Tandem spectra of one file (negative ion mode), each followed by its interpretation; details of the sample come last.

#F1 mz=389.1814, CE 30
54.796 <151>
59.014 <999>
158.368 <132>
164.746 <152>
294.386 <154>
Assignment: The ion is C18H29O9-. A better scan would help confirm this. The spectrum may be mixed. RT = 46 s.
Fragment ions: 59.014 = C2H3O2-

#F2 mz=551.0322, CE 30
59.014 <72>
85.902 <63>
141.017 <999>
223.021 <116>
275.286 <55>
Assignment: Reads as salt cluster ion (C14H21O14Na6-). RT = 46 s

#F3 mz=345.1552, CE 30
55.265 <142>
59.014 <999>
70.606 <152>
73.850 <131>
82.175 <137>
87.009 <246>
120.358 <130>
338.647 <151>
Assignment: The ion is C16H25O8-. A better scan would help confirm this. RT = 45 s.
Fragment ions: 59.014 = C2H3O2-; 87.009 = C3H3O3-

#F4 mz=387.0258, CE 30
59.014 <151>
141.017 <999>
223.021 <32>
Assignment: Reads as salt cluster ion (C10H15O10Na4-). RT = 45 s

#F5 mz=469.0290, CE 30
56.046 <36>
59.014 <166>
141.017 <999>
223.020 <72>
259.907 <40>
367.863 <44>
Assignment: Reads as salt cluster ion (C12H18O12Na5-). RT = 45 s

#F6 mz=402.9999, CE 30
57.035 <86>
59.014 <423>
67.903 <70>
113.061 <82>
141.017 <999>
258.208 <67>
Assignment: Reads as salt cluster ion (C8H15O12PNa3-). The spectrum may be mixed. RT = 46 s

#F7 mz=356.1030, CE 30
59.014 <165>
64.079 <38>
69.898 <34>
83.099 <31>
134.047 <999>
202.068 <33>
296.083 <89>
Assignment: No annotation. RT = 44 s

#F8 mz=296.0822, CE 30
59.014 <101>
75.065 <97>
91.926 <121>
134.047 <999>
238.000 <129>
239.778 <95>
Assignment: [M-H]- of C11H15N5O3S; best candidate, uncertain: 5'-methylthioadenosine, CSCC1OC(n2cnc3c(N)ncnc32)C(O)C1O. RT = 45 s.
Possible structures for C11H15N5O3S [M-H]- (probability): 5'-methylthioadenosine, CSCC1OC(n2cnc3c(N)ncnc32)C(O)C1O (0.56); not listed (0.44)
Fragment ions: 59.014 = C2H3O2-; 134.047 = C5H4N5-

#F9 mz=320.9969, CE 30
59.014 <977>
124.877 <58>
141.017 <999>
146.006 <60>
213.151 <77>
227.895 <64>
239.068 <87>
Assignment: Reads as salt cluster ion (C6H12O10PNa2-). The spectrum may be mixed. RT = 46 s

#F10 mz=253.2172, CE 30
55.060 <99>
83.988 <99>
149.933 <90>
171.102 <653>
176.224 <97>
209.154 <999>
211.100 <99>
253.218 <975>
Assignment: Likely formula C16H30O2 ([M-H]-, ion C16H29O2-). The spectrum may be mixed. RT = 46 s.
Fragment ions: 209.154 = C13H21O2- (C3H8 lost); 253.218 = C16H29O2- precursor

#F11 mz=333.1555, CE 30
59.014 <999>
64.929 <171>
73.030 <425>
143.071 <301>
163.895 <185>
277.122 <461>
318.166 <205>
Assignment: Tentative composition C15H25O8-. A better scan would help confirm this. The spectrum may be mixed. RT = 45 s.
Fragment ions: 59.014 = C2H3O2-; 73.030 = C3H5O2-; 143.071 = C7H11O3-

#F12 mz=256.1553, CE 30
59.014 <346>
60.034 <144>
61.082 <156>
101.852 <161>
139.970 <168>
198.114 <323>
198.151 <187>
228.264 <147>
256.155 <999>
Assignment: Tentative composition C13H22NO4-. A better scan would help confirm this. The spectrum may be mixed. RT = 45 s.
Fragment ions: 59.014 = C2H3O2-; 198.114 = C10H16NO3- (C3H6O lost); 198.151 = C11H20NO2- (C2H2O2 lost); 256.155 = C13H22NO4- precursor

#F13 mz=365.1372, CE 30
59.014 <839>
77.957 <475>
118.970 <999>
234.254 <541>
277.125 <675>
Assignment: Tentative composition C14H25N2O7S-. This ion alone may not settle the call. The spectrum may be mixed. RT = 45 s

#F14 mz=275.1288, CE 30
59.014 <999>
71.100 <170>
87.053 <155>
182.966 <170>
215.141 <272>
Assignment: Tentative composition C16H19O4-. The spectrum may be mixed. RT = 45 s.
Fragment ions: 59.014 = C2H3O2-

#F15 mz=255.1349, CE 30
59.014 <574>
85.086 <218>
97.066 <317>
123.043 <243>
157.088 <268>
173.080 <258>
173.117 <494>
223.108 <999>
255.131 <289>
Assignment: Neutral losses: CH4O to 223.108. The spectrum may be mixed. RT = 46 s

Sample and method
Sample origin: Caenorhabditis elegans
Instrument: Thermo Orbitrap ID-X Tribrid
Preparation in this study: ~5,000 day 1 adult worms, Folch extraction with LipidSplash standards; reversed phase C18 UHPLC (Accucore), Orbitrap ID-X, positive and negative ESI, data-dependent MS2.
This injection: time: day 1 adult; medium: NGM plates with OP50, 51 mM NaCl; method: negative mode lipidomics, C18; genotype: osm-8(dr170) ptr-23(dr180) double mutant; material: whole worms (day 1 adults)
Project: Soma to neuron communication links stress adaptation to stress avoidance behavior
